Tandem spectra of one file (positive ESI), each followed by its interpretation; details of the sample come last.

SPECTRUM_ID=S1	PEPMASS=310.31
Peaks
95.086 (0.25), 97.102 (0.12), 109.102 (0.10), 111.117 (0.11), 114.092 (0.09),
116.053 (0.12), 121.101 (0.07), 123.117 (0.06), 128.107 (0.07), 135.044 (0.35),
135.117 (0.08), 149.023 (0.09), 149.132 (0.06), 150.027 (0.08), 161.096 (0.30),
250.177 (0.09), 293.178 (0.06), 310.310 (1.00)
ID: By mass alone: 123.117 C9H15+, 114.092 C6H12NO+, 111.117 C8H15+, 109.102 C8H13+, 97.102 C7H13+, 95.086 C7H11+. Elutes at 37.5 min.

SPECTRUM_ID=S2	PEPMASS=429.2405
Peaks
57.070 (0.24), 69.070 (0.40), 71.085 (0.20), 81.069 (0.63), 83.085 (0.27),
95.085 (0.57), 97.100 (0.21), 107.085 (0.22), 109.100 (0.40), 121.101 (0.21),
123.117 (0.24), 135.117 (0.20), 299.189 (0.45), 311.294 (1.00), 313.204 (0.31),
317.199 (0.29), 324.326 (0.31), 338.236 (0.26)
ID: By mass alone: 135.117 C10H15+, 123.117 C9H15+, 121.101 C9H13+, 71.085 C5H11+, 69.070 C5H9+, 57.070 C4H9+. Elutes at 37.5 min.

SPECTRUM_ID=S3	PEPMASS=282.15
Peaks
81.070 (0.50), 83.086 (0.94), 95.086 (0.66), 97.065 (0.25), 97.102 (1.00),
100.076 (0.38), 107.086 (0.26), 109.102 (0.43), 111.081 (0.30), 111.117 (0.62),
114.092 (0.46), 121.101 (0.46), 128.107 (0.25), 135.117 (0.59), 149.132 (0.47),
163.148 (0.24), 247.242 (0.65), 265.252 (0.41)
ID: By mass alone: 149.132 C11H17+, 135.117 C10H15+, 128.107 C7H14NO+, 121.101 C9H13+, 114.092 C6H12NO+, 111.117 C8H15+, 111.081 C7H11O+, 109.102 C8H13+, 107.086 C8H11+, 100.076 C5H10NO+, 97.102 C7H13+, 97.065 C6H9O+, 95.086 C7H11+, 83.086 C6H11+, 81.070 C6H9+. Elutes at 37.5 min.

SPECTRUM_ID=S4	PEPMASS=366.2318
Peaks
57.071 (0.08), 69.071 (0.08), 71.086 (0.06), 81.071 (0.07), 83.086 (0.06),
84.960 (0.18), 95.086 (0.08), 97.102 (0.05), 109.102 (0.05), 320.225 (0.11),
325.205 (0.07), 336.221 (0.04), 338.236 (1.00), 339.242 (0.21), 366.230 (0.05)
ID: By mass alone: 109.102 C8H13+, 95.086 C7H11+, 83.086 C6H11+, 81.071 C6H9+, 71.086 C5H11+, 69.071 C5H9+. Elutes at 37.5 min.

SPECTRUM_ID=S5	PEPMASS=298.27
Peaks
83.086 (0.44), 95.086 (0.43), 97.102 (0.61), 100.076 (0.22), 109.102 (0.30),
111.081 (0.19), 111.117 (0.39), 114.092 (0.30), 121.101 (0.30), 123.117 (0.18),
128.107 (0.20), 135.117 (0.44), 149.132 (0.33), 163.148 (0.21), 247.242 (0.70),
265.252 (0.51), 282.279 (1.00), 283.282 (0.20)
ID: By mass alone: 97.102 C7H13+, 95.086 C7H11+, 83.086 C6H11+. Elutes at 37.6 min.

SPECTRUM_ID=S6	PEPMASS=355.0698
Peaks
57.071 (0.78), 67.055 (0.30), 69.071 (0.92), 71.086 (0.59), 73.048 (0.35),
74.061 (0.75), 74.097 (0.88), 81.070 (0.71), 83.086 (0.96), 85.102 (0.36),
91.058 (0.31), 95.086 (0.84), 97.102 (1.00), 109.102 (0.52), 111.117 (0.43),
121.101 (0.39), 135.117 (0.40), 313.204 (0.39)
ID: By mass alone: 135.117 C10H15+, 121.101 C9H13+, 111.117 C8H15+, 109.102 C8H13+, 97.102 C7H13+, 95.086 C7H11+, 85.102 C6H13+, 83.086 C6H11+, 81.070 C6H9+, 74.097 C4H12N+, 74.061 C3H8NO+, 71.086 C5H11+, 69.071 C5H9+, 67.055 C5H7+, 57.071 C4H9+. Elutes at 37.6 min.

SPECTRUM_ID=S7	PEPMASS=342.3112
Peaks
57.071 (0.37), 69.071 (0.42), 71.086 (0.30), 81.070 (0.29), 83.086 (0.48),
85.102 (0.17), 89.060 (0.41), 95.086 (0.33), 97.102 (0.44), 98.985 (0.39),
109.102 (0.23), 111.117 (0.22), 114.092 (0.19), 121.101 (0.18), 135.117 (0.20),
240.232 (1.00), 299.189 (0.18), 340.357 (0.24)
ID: By mass alone: 135.117 C10H15+, 121.101 C9H13+, 114.092 C6H12NO+, 111.117 C8H15+, 109.102 C8H13+, 97.102 C7H13+, 95.086 C7H11+, 89.060 C4H9O2+, 85.102 C6H13+, 83.086 C6H11+, 81.070 C6H9+, 71.086 C5H11+, 69.071 C5H9+, 57.071 C4H9+. Elutes at 37.6 min.

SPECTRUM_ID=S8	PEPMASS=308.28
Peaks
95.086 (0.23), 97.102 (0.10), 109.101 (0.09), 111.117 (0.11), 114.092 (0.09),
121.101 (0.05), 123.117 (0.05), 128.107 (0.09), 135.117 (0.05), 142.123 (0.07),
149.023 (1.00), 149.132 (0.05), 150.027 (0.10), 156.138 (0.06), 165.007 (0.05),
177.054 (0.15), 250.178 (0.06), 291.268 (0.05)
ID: By mass alone: 97.102 C7H13+, 95.086 C7H11+. Elutes at 37.6 min.

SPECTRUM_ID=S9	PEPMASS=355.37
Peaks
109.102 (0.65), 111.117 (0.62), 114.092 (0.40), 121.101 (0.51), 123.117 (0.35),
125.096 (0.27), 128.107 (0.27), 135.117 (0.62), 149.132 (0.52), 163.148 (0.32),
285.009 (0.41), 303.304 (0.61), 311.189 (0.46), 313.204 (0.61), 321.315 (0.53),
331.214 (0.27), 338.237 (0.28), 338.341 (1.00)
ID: By mass alone: 135.117 C10H15+, 128.107 C7H14NO+, 125.096 C8H13O+, 123.117 C9H15+, 121.101 C9H13+, 114.092 C6H12NO+, 111.117 C8H15+, 109.102 C8H13+. Elutes at 37.6 min.

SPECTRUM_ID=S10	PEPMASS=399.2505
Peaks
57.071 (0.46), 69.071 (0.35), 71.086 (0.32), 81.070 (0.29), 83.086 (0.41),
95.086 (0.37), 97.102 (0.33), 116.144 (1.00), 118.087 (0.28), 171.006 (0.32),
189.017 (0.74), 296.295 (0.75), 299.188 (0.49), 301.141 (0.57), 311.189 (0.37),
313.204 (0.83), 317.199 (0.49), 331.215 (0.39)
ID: By mass alone: 118.087 C5H12NO2+, 116.144 C7H18N+, 97.102 C7H13+, 95.086 C7H11+, 83.086 C6H11+, 81.070 C6H9+, 71.086 C5H11+, 69.071 C5H9+, 57.071 C4H9+. Elutes at 37.6 min.

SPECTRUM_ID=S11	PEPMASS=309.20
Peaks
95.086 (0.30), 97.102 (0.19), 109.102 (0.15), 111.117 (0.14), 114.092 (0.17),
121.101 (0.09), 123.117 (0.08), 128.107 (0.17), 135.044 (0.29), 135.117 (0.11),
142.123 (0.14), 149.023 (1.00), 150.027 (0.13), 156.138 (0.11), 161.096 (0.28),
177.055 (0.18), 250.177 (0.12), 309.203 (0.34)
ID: By mass alone: 135.117 C10H15+, 123.117 C9H15+, 121.101 C9H13+, 114.092 C6H12NO+, 111.117 C8H15+, 109.102 C8H13+, 97.102 C7H13+, 95.086 C7H11+. Elutes at 37.6 min.

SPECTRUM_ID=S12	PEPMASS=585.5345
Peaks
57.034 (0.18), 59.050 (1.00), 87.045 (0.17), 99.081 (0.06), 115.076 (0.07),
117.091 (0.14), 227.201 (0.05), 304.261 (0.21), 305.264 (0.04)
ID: By mass alone: 117.091 C6H13O2+, 115.076 C6H11O2+, 99.081 C6H11O+, 87.045 C4H7O2+, 59.050 C3H7O+. Elutes at 37.6 min.

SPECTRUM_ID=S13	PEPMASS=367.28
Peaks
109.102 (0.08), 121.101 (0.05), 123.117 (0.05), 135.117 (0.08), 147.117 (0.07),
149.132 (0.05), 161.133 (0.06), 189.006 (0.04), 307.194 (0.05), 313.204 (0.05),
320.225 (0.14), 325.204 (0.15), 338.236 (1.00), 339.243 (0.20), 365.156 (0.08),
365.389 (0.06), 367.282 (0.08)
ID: By mass alone: 161.133 C12H17+, 135.117 C10H15+, 121.101 C9H13+, 109.102 C8H13+. Elutes at 37.6 min.

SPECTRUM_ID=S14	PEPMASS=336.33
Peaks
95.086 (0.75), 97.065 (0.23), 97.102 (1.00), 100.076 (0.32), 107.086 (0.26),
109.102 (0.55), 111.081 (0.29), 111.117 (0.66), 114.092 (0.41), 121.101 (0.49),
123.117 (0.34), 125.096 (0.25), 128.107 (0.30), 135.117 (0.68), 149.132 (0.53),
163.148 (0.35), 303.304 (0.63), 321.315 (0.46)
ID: By mass alone: 135.117 C10H15+, 125.096 C8H13O+, 123.117 C9H15+, 121.101 C9H13+, 114.092 C6H12NO+, 111.117 C8H15+, 111.081 C7H11O+, 109.102 C8H13+, 107.086 C8H11+, 100.076 C5H10NO+, 97.102 C7H13+, 97.065 C6H9O+, 95.086 C7H11+. Elutes at 37.7 min.

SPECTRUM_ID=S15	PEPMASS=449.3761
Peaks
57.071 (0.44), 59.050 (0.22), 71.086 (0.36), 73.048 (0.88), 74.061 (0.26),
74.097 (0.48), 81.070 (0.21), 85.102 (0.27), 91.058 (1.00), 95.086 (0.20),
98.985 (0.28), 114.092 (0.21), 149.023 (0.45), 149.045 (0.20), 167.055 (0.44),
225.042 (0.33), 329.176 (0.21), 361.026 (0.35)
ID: By mass alone: 114.092 C6H12NO+, 95.086 C7H11+, 85.102 C6H13+, 81.070 C6H9+, 74.097 C4H12N+, 74.061 C3H8NO+, 71.086 C5H11+, 59.050 C3H7O+, 57.071 C4H9+. Elutes at 37.7 min.

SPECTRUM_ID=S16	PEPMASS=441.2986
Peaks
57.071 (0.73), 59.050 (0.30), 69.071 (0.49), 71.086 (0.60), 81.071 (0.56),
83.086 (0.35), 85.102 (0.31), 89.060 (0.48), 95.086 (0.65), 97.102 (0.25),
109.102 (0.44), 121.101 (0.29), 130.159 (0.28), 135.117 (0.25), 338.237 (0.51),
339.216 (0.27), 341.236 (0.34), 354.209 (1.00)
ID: By mass alone: 135.117 C10H15+, 130.159 C8H20N+, 121.101 C9H13+, 109.102 C8H13+, 97.102 C7H13+, 95.086 C7H11+, 89.060 C4H9O2+, 85.102 C6H13+, 83.086 C6H11+, 81.071 C6H9+, 71.086 C5H11+, 69.071 C5H9+, 59.050 C3H7O+, 57.071 C4H9+. Elutes at 37.7 min.

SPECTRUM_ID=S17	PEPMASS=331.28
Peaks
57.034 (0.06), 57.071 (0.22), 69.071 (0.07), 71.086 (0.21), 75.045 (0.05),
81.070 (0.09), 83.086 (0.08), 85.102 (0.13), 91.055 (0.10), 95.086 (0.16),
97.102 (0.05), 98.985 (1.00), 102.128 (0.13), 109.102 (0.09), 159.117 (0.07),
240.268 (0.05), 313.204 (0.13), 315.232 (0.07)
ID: By mass alone: 109.102 C8H13+, 102.128 C6H16N+, 95.086 C7H11+, 91.055 C7H7+, 85.102 C6H13+, 83.086 C6H11+, 81.070 C6H9+, 71.086 C5H11+, 69.071 C5H9+, 57.071 C4H9+, 57.034 C3H5O+. Elutes at 37.7 min.

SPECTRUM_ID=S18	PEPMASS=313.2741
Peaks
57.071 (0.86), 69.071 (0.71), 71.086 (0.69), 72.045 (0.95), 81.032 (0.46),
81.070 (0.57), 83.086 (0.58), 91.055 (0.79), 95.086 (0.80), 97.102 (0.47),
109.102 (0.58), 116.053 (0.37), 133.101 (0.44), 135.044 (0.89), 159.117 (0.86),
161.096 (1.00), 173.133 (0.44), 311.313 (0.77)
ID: By mass alone: 109.102 C8H13+, 97.102 C7H13+, 95.086 C7H11+, 91.055 C7H7+, 83.086 C6H11+, 81.070 C6H9+, 72.045 C3H6NO+, 71.086 C5H11+, 69.071 C5H9+, 57.071 C4H9+. Elutes at 37.7 min.

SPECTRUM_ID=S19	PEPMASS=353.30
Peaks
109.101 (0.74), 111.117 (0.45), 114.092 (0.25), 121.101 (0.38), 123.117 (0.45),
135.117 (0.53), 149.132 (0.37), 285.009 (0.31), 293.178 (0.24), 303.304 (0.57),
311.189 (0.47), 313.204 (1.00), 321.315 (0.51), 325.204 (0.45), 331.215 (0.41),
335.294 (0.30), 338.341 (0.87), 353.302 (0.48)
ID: By mass alone: 135.117 C10H15+, 123.117 C9H15+, 121.101 C9H13+, 114.092 C6H12NO+, 111.117 C8H15+, 109.101 C8H13+. Elutes at 37.7 min.

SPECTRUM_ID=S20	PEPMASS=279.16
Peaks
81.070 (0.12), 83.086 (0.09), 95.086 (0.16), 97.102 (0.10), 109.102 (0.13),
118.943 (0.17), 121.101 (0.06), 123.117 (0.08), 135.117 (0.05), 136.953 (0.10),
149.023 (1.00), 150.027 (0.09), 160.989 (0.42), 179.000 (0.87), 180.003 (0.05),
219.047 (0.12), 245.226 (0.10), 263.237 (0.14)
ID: By mass alone: 135.117 C10H15+, 123.117 C9H15+, 121.101 C9H13+, 109.102 C8H13+, 97.102 C7H13+, 95.086 C7H11+, 83.086 C6H11+, 81.070 C6H9+. Elutes at 37.7 min.

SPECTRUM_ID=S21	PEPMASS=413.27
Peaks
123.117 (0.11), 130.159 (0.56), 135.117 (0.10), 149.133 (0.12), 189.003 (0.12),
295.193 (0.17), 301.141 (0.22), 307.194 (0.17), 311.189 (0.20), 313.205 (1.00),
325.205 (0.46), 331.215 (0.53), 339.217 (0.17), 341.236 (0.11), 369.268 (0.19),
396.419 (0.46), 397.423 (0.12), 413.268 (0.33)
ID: By mass alone: 149.133 C11H17+, 135.117 C10H15+, 130.159 C8H20N+, 123.117 C9H15+. Elutes at 37.7 min.

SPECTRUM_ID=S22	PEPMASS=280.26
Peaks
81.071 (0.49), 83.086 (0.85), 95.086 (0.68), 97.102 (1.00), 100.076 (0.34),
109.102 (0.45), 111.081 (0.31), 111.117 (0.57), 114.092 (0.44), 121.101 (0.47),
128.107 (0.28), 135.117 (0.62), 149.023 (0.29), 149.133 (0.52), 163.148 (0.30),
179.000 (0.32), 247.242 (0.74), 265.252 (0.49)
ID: No confident match or formula. Elutes at 37.8 min.

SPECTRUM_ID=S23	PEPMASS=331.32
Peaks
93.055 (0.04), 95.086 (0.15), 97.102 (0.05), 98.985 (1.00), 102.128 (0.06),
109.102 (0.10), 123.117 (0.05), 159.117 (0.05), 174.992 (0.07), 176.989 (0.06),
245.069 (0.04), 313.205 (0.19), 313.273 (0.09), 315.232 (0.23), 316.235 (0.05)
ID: By mass alone: 123.117 C9H15+, 109.102 C8H13+, 102.128 C6H16N+, 97.102 C7H13+, 95.086 C7H11+. Elutes at 37.8 min.

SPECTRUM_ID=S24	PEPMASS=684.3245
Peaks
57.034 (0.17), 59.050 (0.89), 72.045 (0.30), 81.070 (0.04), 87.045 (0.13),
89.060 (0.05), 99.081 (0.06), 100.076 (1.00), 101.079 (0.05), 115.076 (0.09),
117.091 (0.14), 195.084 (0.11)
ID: By mass alone: 117.091 C6H13O2+, 115.076 C6H11O2+, 100.076 C5H10NO+, 99.081 C6H11O+, 89.060 C4H9O2+, 87.045 C4H7O2+, 72.045 C3H6NO+, 59.050 C3H7O+. Elutes at 37.8 min.

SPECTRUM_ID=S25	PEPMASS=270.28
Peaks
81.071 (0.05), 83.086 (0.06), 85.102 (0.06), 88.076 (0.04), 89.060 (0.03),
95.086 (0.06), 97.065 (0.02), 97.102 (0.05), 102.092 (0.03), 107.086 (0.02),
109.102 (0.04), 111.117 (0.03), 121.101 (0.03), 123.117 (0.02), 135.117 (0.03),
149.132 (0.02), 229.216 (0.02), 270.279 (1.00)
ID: By mass alone: 111.117 C8H15+, 102.092 C5H12NO+, 97.102 C7H13+, 88.076 C4H10NO+, 85.102 C6H13+, 83.086 C6H11+. Elutes at 37.8 min.

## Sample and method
Organism or sample type: Theonella swinhoei
MS platform: Q Exactive
Preparation in this study: Sponge extracts analysed by LC-MS on a Q Exactive; extraction phases and collision energy settings varied between runs.
Project: Theonella swinhoei (white chemotype)
Repository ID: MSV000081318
